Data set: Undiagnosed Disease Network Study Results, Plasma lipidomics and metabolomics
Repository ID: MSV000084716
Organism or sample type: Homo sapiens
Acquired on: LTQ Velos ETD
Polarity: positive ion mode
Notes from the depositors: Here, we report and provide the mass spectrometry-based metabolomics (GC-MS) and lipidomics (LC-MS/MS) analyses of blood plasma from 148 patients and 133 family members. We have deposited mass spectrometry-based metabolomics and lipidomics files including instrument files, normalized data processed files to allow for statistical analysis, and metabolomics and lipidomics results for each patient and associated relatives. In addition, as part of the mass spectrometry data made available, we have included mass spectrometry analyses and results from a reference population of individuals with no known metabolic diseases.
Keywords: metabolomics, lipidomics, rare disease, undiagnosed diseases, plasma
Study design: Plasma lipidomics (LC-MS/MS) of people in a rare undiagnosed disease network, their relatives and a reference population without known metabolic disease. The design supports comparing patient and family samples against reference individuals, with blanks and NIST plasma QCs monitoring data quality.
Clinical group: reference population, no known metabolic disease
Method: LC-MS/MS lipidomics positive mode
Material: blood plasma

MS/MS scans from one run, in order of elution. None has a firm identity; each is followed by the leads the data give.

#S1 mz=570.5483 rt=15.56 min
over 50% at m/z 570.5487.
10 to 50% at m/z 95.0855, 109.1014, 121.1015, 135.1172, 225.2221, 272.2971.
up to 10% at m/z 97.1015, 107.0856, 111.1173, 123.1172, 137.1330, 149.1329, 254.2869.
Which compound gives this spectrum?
Small ions: 149.1329 C11H17+, 137.1330 C10H17+, 135.1172 C10H15+, 123.1172 C9H15+, 121.1015 C9H13+, 111.1173 C8H15+, 109.1014 C8H13+, 107.0856 C8H11+, 97.1015 C7H13+, 95.0855 C7H11+. No formula scored well. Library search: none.

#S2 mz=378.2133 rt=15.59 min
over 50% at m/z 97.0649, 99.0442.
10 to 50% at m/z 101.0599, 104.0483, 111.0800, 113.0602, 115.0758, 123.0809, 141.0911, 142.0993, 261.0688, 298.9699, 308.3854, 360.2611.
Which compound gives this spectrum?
Candidate ion formulas, none certain: C17H32NO8+ 0.70; C18H36NO3S2+ 0.17. If right, neutral C17H28O8, [M+NH4]+. Assuming C17H32NO8+: fragment formulas: 141.0911 C8H13O2+, 123.0809 C8H11O+, 115.0758 C6H11O2+, 113.0602 C6H9O2+, 111.0800 C7H11O+, 101.0599 C5H9O2+, 99.0442 C5H7O2+, 97.0649 C6H9O+. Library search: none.

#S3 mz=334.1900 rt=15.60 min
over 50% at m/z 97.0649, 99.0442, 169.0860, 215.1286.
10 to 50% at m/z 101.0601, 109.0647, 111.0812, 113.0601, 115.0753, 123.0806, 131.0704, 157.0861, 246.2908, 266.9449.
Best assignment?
Small ions: 157.0861 C8H13O3+, 131.0704 C6H11O3+, 123.0806 C8H11O+, 113.0601 C6H9O2+, 111.0812 C7H11O+, 101.0601 C5H9O2+, 99.0442 C5H7O2+, 97.0649 C6H9O+. No formula scored well. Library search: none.

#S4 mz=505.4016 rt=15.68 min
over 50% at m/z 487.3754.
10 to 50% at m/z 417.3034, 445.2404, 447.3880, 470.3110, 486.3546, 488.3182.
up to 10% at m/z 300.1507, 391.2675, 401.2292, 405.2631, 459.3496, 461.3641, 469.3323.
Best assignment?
Best ion formula, uncertain: C30H53N2O4+. This scan alone may not settle the call.

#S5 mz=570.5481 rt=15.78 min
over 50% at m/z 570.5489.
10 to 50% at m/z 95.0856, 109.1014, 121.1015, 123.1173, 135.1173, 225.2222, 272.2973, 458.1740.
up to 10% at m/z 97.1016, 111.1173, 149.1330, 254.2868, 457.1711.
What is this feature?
Small ions: 149.1330 C11H17+, 135.1173 C10H15+, 123.1173 C9H15+, 121.1015 C9H13+, 111.1173 C8H15+, 109.1014 C8H13+, 97.1016 C7H13+, 95.0856 C7H11+. No formula scored well. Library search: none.

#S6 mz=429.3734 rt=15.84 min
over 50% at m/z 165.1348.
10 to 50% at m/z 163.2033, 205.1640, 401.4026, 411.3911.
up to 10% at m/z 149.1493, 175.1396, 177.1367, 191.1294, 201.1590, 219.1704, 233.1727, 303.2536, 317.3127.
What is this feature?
Composition C29H49O2+; not identified further. This scan alone may not settle the call. Much of the strong signal is not assigned to this ion.

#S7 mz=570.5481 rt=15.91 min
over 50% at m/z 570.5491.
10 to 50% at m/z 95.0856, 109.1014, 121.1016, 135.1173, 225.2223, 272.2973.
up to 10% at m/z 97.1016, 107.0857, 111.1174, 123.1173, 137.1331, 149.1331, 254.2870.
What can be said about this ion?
Small ions: 149.1331 C11H17+, 137.1331 C10H17+, 135.1173 C10H15+, 123.1173 C9H15+, 121.1016 C9H13+, 111.1174 C8H15+, 109.1014 C8H13+, 107.0857 C8H11+, 97.1016 C7H13+, 95.0856 C7H11+. No formula scored well. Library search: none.

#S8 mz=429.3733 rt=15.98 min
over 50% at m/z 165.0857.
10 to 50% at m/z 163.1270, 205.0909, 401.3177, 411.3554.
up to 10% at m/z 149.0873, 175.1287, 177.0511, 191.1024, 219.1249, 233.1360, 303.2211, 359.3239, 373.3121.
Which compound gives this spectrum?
Composition C29H49O2+; not identified further. This scan alone may not settle the call. Much of the strong signal is not assigned to this ion.

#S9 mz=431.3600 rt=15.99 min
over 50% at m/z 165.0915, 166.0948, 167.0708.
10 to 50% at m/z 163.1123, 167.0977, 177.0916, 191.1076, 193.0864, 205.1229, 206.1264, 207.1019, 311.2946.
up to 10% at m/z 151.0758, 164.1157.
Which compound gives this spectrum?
Small ions: 163.1123 C11H15O+. No formula scored well. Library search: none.

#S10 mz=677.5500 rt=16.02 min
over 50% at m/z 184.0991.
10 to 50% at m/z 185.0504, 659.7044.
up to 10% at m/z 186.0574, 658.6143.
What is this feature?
Best ion formula, uncertain: C37H76N2O6P+. What was isolated is the M+2 isotope of that ion. (p = 0.55)

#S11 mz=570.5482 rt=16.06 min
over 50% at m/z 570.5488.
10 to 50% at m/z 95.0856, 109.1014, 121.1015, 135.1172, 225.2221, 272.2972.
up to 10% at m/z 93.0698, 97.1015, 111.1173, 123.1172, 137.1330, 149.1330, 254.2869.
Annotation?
Small ions: 149.1330 C11H17+, 137.1330 C10H17+, 135.1172 C10H15+, 123.1172 C9H15+, 121.1015 C9H13+, 111.1173 C8H15+, 109.1014 C8H13+, 97.1015 C7H13+, 95.0856 C7H11+, 93.0698 C7H9+. No formula scored well. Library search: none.

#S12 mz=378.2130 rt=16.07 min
over 50% at m/z 97.0649 [C6H9O+], 99.0443 [C5H7O2+], 115.0753 [C6H11O2+].
10 to 50% at m/z 101.0600 [C5H9O2+], 113.0600 [C6H9O2+], 123.0815 [C8H11O+], 127.0769, 133.9051, 141.0910 [C8H13O2+], 142.0997, 157.0861 [C8H13O3+], 206.9396, 209.9275, 374.8425.
What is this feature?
Best ion formula, uncertain: C17H32NO8+. This scan alone may not settle the call. (p = 0.72)

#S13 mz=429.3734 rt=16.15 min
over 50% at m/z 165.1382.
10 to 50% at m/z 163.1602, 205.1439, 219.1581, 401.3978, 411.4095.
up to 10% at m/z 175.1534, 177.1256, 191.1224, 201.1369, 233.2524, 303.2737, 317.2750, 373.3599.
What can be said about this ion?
Best ion formula, uncertain: C29H49O2+. This scan alone may not settle the call. Much of the strong signal is not assigned to this ion.

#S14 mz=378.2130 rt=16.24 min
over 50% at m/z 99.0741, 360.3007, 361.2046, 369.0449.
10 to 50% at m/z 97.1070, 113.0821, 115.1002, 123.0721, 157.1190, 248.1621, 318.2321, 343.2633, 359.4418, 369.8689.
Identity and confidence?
Best ion formula, uncertain: C17H32NO8+. This scan alone may not settle the call. Much of the strong signal is not assigned to this ion.

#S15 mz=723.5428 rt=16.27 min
over 50% at m/z 540.4771.
10 to 50% at m/z 146.9823 [C2H5NaO4P+], 541.4796, 664.4700 [C36H68NNaO6P+ (C3H9N lost)].
up to 10% at m/z 500.4842, 518.4953, 665.4733, 723.5449 [precursor].
Which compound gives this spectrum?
Tentatively the lipid SM 34:2;O2 (C39H77N2O6P, [M+Na]+). (p = 0.53)

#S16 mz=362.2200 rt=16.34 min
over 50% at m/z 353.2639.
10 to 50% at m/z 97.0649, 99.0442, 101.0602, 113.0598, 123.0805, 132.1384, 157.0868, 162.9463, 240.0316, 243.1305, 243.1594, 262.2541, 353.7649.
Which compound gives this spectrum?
Small ions: 157.0868 C8H13O3+, 132.1384 C7H18NO+, 123.0805 C8H11O+, 113.0598 C6H9O2+, 101.0602 C5H9O2+, 99.0442 C5H7O2+, 97.0649 C6H9O+. No formula scored well. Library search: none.

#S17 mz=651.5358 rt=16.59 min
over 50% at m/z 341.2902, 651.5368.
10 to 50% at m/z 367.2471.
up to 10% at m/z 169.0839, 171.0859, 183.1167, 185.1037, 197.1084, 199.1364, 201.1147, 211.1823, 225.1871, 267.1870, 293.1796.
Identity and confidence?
Composition C43H71O4+; not identified further. This scan alone may not settle the call.

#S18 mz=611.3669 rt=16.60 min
over 50% at m/z 499.2413 [C32H36O3P+].
10 to 50% at m/z 443.1784 [C28H28O3P+], 555.3042 [C36H44O3P+ (C4H8 lost)].
up to 10% at m/z 283.2643, 611.3683 [precursor].
Annotation?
Best ion formula, uncertain: C40H52O3P+. (p = 0.66).
Ranked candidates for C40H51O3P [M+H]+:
  0.10 CC(C)(C)c1ccc(OP(Oc2ccc(-c3ccccc3)cc2)Oc2ccc(C(C)(C)C)cc2C(C)(C)C)c(C(C)(C)C)c1 (in silico)
  0.90 none of these

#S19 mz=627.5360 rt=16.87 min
over 50% at m/z 341.3065 [C21H41O3+].
10 to 50% at m/z 91.0543 [C7H7+], 93.0699 [C7H9+], 95.0856 [C7H11+], 97.1013 [C7H13+], 105.0701 [C8H9+], 109.1015 [C8H13+], 119.0859 [C9H11+], 121.1016 [C9H13+], 123.1172 [C9H15+], 131.0860 [C10H11+], 133.1017 [C10H13+], 203.1802 [C15H23+], 627.5371 [precursor].
Which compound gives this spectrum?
Best ion formula, uncertain: C41H71O4+.

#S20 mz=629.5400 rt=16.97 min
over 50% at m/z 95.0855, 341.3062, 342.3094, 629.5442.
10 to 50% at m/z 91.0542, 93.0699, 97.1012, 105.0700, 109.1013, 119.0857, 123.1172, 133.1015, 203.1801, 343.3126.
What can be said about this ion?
Small ions: 133.1015 C10H13+, 123.1172 C9H15+, 119.0857 C9H11+, 109.1013 C8H13+, 105.0700 C8H9+, 97.1012 C7H13+, 95.0855 C7H11+, 93.0699 C7H9+, 91.0542 C7H7+. Often a marker: 91.0542 (benzyl or tropylium); isomers are possible. No formula scored well. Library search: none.

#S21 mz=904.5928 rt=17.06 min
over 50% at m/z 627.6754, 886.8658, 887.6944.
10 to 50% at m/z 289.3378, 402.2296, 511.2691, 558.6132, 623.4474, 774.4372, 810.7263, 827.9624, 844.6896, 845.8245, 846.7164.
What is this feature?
Best ion formula, uncertain: C47H87NO13P+.

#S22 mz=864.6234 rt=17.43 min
over 50% at m/z 779.5594.
10 to 50% at m/z 679.6225 [C43H83O5+], 804.6082, 805.5500 [C43H81O11S+ (C3H9N lost)], 806.6236, 846.6379, 847.6475.
up to 10% at m/z 524.2798, 525.3832, 608.4669, 808.4565, 828.7024, 829.6178, 832.9272.
Annotation?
Best ion formula, uncertain: C46H90NO11S+. This scan alone may not settle the call. (p = 0.75)

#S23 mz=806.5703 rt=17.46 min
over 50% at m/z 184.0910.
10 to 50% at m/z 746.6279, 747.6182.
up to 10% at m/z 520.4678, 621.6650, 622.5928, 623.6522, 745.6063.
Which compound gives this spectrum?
Best ion formula, uncertain: C46H81NO8P+. This scan alone may not settle the call. Much of the strong signal is not assigned to this ion.

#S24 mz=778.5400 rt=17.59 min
over 50% at m/z 146.9823 [C2H5NaO4P+], 595.4717, 719.4644 [C39H69NaO8P+ (C3H9N lost)].
10 to 50% at m/z 573.4892 [C37H65O4+], 778.5377 [precursor].
up to 10% at m/z 184.0740, 441.2391, 463.2234, 522.2961.
What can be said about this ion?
Best ion formula, uncertain: C42H78NNaO8P+. (p = 0.51)

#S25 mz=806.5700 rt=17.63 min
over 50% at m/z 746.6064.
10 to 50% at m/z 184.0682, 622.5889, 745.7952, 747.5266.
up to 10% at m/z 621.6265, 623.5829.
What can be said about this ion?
Best ion formula, uncertain: C46H81NO8P+. This scan alone may not settle the call. Much of the strong signal is not assigned to this ion.

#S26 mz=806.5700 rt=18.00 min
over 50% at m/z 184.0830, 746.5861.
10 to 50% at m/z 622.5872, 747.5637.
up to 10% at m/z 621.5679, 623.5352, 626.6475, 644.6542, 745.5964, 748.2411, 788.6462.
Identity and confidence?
Best ion formula, uncertain: C46H81NO8P+. This scan alone may not settle the call.

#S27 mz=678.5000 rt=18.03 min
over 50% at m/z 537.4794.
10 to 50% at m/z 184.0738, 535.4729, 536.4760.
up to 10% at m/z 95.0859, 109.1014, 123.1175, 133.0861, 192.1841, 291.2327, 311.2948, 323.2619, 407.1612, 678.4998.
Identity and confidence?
Best ion formula, uncertain: C36H71NO8P+. What was isolated is the M+2 isotope of that ion. (p = 0.57)

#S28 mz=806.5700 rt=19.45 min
over 50% at m/z 623.5029.
10 to 50% at m/z 146.9822 [C2H5NaO4P+], 601.5207 [C39H69O4+], 747.4953 [C41H73NaO8P+ (C3H9N lost)], 806.5696 [precursor].
up to 10% at m/z 184.0736, 491.2546.
Which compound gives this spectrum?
Best ion formula, uncertain: C44H82NNaO8P+. This scan alone may not settle the call. (p = 0.72)

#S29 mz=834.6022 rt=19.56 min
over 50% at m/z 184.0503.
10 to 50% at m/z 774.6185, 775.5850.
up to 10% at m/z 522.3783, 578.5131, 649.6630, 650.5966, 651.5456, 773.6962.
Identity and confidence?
C48H85NO8P+; most likely C48H84NO8P as [M+H]+. No structure assigned. This scan alone may not settle the call. (p = 0.73)
